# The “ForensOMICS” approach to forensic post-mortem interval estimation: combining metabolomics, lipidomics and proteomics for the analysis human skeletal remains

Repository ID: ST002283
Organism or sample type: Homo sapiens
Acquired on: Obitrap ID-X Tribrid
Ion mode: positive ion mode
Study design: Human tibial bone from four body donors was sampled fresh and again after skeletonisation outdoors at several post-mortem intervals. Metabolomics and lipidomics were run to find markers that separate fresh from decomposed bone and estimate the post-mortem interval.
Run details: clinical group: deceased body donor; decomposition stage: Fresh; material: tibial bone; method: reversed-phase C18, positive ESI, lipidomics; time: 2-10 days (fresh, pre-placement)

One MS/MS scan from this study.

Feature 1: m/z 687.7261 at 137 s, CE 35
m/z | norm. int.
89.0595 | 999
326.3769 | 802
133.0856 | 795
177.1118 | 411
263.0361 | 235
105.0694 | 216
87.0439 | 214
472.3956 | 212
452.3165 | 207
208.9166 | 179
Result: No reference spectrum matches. No confident formula. Fragments with one fitting formula: 105.0694 C8H9+, 89.0595 C4H9O2+, 87.0439 C4H7O2+.
